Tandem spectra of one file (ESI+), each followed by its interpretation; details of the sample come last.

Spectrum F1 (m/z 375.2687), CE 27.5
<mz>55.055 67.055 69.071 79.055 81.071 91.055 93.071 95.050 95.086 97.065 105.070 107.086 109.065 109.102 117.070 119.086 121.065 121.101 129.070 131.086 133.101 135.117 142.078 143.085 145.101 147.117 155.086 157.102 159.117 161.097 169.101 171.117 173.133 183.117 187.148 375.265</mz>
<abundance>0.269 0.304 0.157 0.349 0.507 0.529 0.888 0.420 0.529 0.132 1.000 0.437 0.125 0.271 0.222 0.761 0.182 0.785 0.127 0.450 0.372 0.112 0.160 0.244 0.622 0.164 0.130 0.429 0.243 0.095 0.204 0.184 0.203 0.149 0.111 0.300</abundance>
<ion>"" "C5H7+" "C5H9+" "C6H7+" "C6H9+" "C7H7+" "C7H9+" "C6H7O+" "C7H11+" "C6H9O+" "C8H9+" "C8H11+" "C7H9O+" "C8H13+" "C9H9+" "C9H11+" "C8H9O+" "C9H13+" "C10H9+" "C10H11+" "C10H13+" "C10H15+" "C11H10+•" "C11H11+" "C11H13+" "C11H15+" "C12H11+" "C12H13+" "C12H15+" "C11H13O+" "C13H13+" "C13H15+" "C13H17+" "C14H15+" "C14H19+" "C27H35O+ precursor"</ion>
Ion formula probably C27H35O+. Estimated probability 0.74.
Ranked candidates: 0.13 3-hydroxy-10'-apo-alpha-carotenal, CC(C=CC=O)=CC=CC=C(C)C=CC=C(C)C=CC1C(C)=CC(O)CC1(C)C as [M+H-H2O]+; 0.09 CC(C=CC=O)=CC=CC=C(C)C=CC=C(C)C=CC1C(C)=CC=CC1(C)C as [M+H]+ (in silico); 0.78 other

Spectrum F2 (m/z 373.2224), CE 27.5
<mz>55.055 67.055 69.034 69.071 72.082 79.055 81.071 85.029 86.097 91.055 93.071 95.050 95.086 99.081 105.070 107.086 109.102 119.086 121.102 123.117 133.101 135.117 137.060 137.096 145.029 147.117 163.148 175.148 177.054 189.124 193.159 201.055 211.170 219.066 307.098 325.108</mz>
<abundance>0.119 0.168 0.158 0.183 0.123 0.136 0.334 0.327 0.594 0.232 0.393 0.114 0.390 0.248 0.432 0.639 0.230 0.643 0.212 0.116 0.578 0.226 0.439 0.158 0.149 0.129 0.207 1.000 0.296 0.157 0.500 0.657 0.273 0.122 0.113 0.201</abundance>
Mass differences fit C6H10O5 to 211.170, C6H12O6 to 193.159. Low-mass fragments fit 163.148 C12H19+, 147.117 C11H15+, 137.096 C9H13O+, 135.117 C10H15+, 133.101 C10H13+, 123.117 C9H15+, 121.102 C9H13+, 119.086 C9H11+, 109.102 C8H13+, 107.086 C8H11+, 105.070 C8H9+, 99.081 C6H11O+, 95.086 C7H11+, 95.050 C6H7O+, 93.071 C7H9+, 91.055 C7H7+, 86.097 C5H12N+, 85.029 C4H5O2+, 79.055 C6H7+. Often a marker: 91.055 (benzyl or tropylium), 86.097 (leucine or isoleucine immonium); isomers are possible.

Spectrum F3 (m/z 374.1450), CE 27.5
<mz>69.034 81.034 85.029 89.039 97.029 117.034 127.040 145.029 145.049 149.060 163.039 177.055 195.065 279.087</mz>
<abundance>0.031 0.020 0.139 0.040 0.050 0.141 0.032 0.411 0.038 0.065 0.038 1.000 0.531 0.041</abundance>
<ion>"" "" "C4H5O2+" "C7H5+" "C5H5O2+" "C8H5O+" "" "C9H5O2+" "" "C9H9O2+" "" "C10H9O3+" "C10H11O4+" "C14H15O6+ (C2H9NO3 lost)"</ion>
[M+NH4]+ of C16H20O9; a weak lead is COc1cc(C=CC(=O)O)ccc1OC1OC(CO)C(O)C(O)C1O or something close to it. Estimated probability 0.61.
Ranked candidates for C16H20O9 [M+NH4]+: 0.61 COc1cc(C=CC(=O)O)ccc1OC1OC(CO)C(O)C(O)C1O; 0.12 Feruloyl Hexoside, COc1cc(C=CC(=O)OC2OC(CO)C(O)C(O)C2O)ccc1O; 0.27 other

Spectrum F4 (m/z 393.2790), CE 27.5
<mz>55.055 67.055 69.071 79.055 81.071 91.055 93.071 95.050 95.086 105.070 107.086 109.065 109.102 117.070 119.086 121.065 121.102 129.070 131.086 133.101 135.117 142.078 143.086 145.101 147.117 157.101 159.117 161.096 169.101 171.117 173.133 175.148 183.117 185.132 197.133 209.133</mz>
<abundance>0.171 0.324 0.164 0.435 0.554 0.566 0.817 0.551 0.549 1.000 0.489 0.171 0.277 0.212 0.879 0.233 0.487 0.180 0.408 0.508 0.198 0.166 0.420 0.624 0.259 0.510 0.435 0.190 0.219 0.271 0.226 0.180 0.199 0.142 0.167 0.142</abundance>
<ion>"C4H7+" "C5H7+" "C5H9+" "C6H7+" "C6H9+" "C7H7+" "C7H9+" "C6H7O+" "C7H11+" "C8H9+" "C8H11+" "C7H9O+" "C8H13+" "C9H9+" "C9H11+" "C8H9O+" "C9H13+" "C10H9+" "C10H11+" "C10H13+" "C10H15+" "C11H10+•" "C11H11+" "C11H13+" "C11H15+" "C12H13+" "C12H15+" "C11H13O+" "C13H13+" "C13H15+" "C13H17+" "C13H19+" "C14H15+" "C14H17+" "C15H17+" "C16H17+"</ion>
Ion C27H37O2+, likely [M+H]+ of C27H36O2; structure open. Estimated probability 0.75.
Ranked candidates for C27H36O2 [M+H]+: 0.37 3-hydroxy-10'-apo-alpha-carotenal, CC(C=CC=O)=CC=CC=C(C)C=CC=C(C)C=CC1C(C)=CC(O)CC1(C)C; 0.63 other

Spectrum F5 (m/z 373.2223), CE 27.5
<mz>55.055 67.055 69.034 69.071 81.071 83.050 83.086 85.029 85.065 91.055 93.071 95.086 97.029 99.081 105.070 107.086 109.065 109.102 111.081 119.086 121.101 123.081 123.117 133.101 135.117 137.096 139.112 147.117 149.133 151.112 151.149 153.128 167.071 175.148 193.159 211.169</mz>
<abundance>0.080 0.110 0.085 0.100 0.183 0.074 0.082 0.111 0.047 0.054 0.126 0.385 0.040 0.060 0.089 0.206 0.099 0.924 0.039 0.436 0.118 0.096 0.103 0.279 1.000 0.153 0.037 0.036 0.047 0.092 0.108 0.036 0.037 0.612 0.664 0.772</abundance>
<ion>"C4H7+" "C5H7+" "C4H5O+" "C5H9+" "C6H9+" "C5H7O+" "C6H11+" "C4H5O2+" "C5H9O+" "C7H7+" "C7H9+" "C7H11+" "C5H5O2+" "C6H11O+" "C8H9+" "C8H11+" "C7H9O+" "C8H13+" "" "C9H11+" "C9H13+" "C8H11O+" "C9H15+" "C10H13+" "C10H15+" "C9H13O+" "" "" "C11H17+" "C10H15O+" "C11H19+" "" "" "C13H19+" "C13H21O+" "C13H23O2+"</ion>
Ion C19H33O7+, likely [M+H]+ of C19H32O7; structure open. Estimated probability 0.97.
Ranked candidates for C19H32O7 [M+H]+: 0.12 CC1=CC(=O)CC(C)(C)C1CCC(C)OC1OC(CO)C(O)C(O)C1O; 0.88 other

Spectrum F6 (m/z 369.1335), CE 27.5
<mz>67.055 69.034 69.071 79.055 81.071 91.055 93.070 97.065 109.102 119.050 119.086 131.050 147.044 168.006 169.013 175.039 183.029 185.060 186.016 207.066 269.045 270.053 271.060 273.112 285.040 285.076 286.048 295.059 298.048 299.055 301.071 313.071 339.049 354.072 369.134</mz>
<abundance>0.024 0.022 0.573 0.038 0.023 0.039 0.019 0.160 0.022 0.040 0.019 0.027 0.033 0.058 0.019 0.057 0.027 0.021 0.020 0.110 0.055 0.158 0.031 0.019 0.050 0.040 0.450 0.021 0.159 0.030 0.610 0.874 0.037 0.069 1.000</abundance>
<ion>"" "" "C5H9+" "C6H7+" "" "C7H7+" "" "C6H9O+" "" "C8H7O+" "" "" "" "" "" "C10H7O3+" "" "" "" "C11H11O4+" "C15H9O5+" "C15H10O5+•" "" "" "C15H9O6+ (C6H12 lost)" "C16H13O5+ (C5H8O lost)" "C15H10O6+•" "" "C16H10O6+•" "" "C16H13O6+ (C5H8 lost)" "C17H13O6+ (C4H8 lost)" "" "" "C21H21O6+ precursor"</ion>
Likely COc1c(O)cc(-c2coc3cc(O)cc(O)c3c2=O)cc1CC=C(C)C or a close isomer (C21H20O6, [M+H]+). Estimated probability 0.70.

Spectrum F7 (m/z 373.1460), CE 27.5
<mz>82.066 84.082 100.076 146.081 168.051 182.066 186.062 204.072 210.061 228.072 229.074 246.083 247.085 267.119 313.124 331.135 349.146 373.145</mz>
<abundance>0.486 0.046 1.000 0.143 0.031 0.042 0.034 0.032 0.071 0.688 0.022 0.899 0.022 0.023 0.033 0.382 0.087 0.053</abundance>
Mass differences fit C2H2O to 331.135. Low-mass fragments fit 146.081 C6H12NO3+, 100.076 C5H10NO+, 82.066 C5H8N+.

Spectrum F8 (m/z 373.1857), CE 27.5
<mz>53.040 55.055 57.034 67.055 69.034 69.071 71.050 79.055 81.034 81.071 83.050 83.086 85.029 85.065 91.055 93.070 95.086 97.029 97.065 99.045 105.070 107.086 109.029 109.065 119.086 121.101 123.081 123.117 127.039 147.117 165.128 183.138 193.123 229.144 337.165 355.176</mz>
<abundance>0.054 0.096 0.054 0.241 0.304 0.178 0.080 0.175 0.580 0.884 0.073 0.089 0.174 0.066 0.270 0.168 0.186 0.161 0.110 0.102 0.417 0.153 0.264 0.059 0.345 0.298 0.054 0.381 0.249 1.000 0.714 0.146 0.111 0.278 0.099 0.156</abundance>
<ion>"C4H5+" "C4H7+" "C3H5O+" "C5H7+" "C4H5O+" "C5H9+" "C4H7O+" "C6H7+" "C5H5O+" "C6H9+" "C5H7O+" "C6H11+" "C4H5O2+" "C5H9O+" "C7H7+" "C7H9+" "C7H11+" "C5H5O2+" "C6H9O+" "C5H7O2+" "C8H9+" "C8H11+" "C6H5O2+" "C7H9O+" "C9H11+" "C9H13+" "C8H11O+" "C9H15+" "C6H7O3+" "C11H15+" "C11H17O+" "C11H19O2+" "C12H17O2+" "C12H21O4+" "C18H25O6+ (2 H2O lost)" "C18H27O7+ (H2O lost)"</ion>
Ion formula probably C18H29O8+. Estimated probability 0.81.

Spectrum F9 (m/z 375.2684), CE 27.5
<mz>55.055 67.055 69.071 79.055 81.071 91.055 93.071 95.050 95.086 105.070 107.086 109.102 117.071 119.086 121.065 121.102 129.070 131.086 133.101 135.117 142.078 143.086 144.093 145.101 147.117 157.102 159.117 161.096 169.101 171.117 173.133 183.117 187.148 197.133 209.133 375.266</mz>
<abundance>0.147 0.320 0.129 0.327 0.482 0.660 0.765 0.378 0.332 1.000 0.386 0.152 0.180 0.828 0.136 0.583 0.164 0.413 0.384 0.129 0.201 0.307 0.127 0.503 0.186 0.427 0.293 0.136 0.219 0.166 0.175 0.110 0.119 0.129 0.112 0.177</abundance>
<ion>"C4H7+" "C5H7+" "C5H9+" "C6H7+" "C6H9+" "C7H7+" "C7H9+" "C6H7O+" "C7H11+" "C8H9+" "C8H11+" "C8H13+" "C9H9+" "C9H11+" "C8H9O+" "C9H13+" "C10H9+" "C10H11+" "C10H13+" "C10H15+" "C11H10+•" "C11H11+" "C11H12+•" "C11H13+" "C11H15+" "C12H13+" "C12H15+" "C11H13O+" "C13H13+" "C13H15+" "C13H17+" "C14H15+" "C14H19+" "C15H17+" "C16H17+" "C27H35O+ precursor"</ion>
Ion formula probably C27H35O+. Estimated probability 0.74.
Ranked candidates: 0.13 3-hydroxy-10'-apo-alpha-carotenal, CC(C=CC=O)=CC=CC=C(C)C=CC=C(C)C=CC1C(C)=CC(O)CC1(C)C as [M+H-H2O]+; 0.09 CC(C=CC=O)=CC=CC=C(C)C=CC=C(C)C=CC1C(C)=CC=CC1(C)C as [M+H]+ (in silico); 0.78 other

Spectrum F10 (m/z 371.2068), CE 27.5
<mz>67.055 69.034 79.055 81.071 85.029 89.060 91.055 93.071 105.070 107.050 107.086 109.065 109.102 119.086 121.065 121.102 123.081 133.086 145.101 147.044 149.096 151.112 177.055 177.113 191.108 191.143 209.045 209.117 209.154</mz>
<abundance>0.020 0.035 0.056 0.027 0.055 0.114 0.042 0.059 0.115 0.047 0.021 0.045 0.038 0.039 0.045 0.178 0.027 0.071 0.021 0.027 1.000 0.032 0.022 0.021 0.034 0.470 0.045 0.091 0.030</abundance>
<ion>"" "" "C6H7+" "" "C4H5O2+" "C4H9O2+" "C7H7+" "C7H9+" "C8H9+" "C7H7O+" "" "C7H9O+" "" "" "C8H9O+" "C9H13+" "" "C6H13O3+" "" "" "C10H13O+" "" "" "" "" "C13H19O+" "" "C12H17O3+" ""</ion>
Ion C19H31O7+, likely [M+H]+ of C19H30O7; structure open. Estimated probability 0.74.

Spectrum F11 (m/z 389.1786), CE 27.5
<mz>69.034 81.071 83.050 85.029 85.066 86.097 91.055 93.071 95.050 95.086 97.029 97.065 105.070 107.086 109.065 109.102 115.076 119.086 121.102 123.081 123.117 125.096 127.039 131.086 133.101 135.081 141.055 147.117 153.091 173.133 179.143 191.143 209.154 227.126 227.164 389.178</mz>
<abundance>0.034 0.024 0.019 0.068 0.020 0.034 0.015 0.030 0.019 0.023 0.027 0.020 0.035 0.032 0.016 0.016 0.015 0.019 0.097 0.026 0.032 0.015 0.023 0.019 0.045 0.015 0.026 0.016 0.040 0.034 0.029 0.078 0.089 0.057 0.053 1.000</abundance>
Mass differences fit C6H10O5 to 227.126. Low-mass fragments fit 173.133 C13H17+, 147.117 C11H15+, 141.055 C7H9O3+, 135.081 C9H11O+, 133.101 C10H13+, 131.086 C10H11+, 127.039 C6H7O3+, 125.096 C8H13O+, 123.117 C9H15+, 123.081 C8H11O+, 121.102 C9H13+, 119.086 C9H11+, 115.076 C6H11O2+, 109.102 C8H13+, 109.065 C7H9O+, 107.086 C8H11+, 105.070 C8H9+, 97.065 C6H9O+, 97.029 C5H5O2+, 95.086 C7H11+, 95.050 C6H7O+, 93.071 C7H9+, 91.055 C7H7+, 86.097 C5H12N+, 85.066 C5H9O+, 85.029 C4H5O2+, 83.050 C5H7O+, 81.071 C6H9+. Often a marker: 91.055 (benzyl or tropylium), 86.097 (leucine or isoleucine immonium); isomers are possible.

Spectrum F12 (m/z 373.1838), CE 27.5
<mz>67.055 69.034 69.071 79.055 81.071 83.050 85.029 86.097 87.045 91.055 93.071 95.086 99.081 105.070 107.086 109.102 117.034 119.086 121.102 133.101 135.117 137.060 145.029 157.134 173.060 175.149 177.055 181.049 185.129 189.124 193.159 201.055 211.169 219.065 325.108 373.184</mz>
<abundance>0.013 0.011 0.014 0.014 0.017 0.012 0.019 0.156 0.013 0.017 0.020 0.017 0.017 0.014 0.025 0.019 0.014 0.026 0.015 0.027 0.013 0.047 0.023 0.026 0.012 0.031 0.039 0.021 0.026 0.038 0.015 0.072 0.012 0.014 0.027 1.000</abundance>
Low-mass fragments fit 157.134 C8H17N2O+, 135.117 C10H15+, 133.101 C10H13+, 121.102 C9H13+, 119.086 C9H11+, 109.102 C8H13+, 107.086 C8H11+, 105.070 C8H9+, 99.081 C6H11O+, 95.086 C7H11+, 93.071 C7H9+, 91.055 C7H7+, 87.045 C4H7O2+, 86.097 C5H12N+, 85.029 C4H5O2+, 83.050 C5H7O+, 81.071 C6H9+, 79.055 C6H7+. Often a marker: 86.097 (leucine or isoleucine immonium); isomers are possible.

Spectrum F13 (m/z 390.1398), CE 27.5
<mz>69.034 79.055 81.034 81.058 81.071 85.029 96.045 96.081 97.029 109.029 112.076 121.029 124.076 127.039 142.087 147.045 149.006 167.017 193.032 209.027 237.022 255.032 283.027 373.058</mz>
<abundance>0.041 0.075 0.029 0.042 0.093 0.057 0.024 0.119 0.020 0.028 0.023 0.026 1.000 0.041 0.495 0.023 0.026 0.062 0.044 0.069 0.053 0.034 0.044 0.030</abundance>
<ion>"C4H5O+" "C6H7+" "" "" "C6H9+" "C4H5O2+" "" "C6H10N+" "" "" "" "" "C7H10NO+" "C6H7O3+" "C7H12NO2+" "" "" "" "" "" "" "" "" ""</ion>
Ion C16H24NO10+, likely [M+H]+ of C16H23NO10; structure open. Estimated probability 0.73.

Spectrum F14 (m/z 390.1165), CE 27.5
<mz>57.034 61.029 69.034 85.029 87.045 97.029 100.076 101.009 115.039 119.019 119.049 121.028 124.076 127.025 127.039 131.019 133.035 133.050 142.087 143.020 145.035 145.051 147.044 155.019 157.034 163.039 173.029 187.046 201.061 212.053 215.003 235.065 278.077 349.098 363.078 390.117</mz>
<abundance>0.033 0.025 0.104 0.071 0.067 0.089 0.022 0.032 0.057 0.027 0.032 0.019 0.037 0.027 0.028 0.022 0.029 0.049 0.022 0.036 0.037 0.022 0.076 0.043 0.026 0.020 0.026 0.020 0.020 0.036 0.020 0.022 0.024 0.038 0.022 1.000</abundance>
Low-mass fragments fit 142.087 C7H12NO2+, 124.076 C7H10NO+, 115.039 C5H7O3+, 100.076 C5H10NO+, 97.029 C5H5O2+, 87.045 C4H7O2+, 85.029 C4H5O2+.

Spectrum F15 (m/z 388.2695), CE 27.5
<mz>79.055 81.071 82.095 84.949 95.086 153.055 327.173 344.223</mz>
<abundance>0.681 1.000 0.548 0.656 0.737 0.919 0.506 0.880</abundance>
<ion>"C6H7+" "C6H9+" "" "" "C7H11+" "C8H9O3+" "" ""</ion>
Ion formula probably C20H38NO6+. Estimated probability 0.75.

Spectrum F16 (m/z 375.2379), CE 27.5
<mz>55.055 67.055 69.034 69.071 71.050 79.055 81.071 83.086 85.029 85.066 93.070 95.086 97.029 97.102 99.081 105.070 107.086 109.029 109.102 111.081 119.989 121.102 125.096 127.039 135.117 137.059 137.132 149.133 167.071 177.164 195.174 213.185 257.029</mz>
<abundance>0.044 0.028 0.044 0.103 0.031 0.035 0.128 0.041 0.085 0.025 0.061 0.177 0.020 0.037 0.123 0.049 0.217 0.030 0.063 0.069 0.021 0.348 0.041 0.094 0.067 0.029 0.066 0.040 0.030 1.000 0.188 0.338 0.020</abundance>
<ion>"C4H7+" "" "C4H5O+" "C5H9+" "" "" "C6H9+" "C6H11+" "C4H5O2+" "" "C7H9+" "C7H11+" "" "" "C6H11O+" "C8H9+" "C8H11+" "" "C8H13+" "C7H11O+" "" "C9H13+" "C8H13O+" "C6H7O3+" "C10H15+" "" "C10H17+" "C11H17+" "" "C13H21+" "C13H23O+" "C13H25O2+" ""</ion>
[M+H]+ of C19H34O7; a weak lead is Tsangane L 3-glucoside, CC1=C(CCC(C)O)C(C)(C)CC(OC2OC(CO)C(O)C(O)C2O)C1 or something close to it. Likely class: Prenol lipids. Estimated probability 0.63.
Ranked candidates for C19H34O7 [M+H]+: 0.33 Tsangane L 3-glucoside, CC1=C(CCC(C)O)C(C)(C)CC(OC2OC(CO)C(O)C(O)C2O)C1; 0.12 CC1=C(CCC(C)OC2OC(CO)C(O)C(O)C2O)C(C)(C)CC(O)C1; 0.55 other
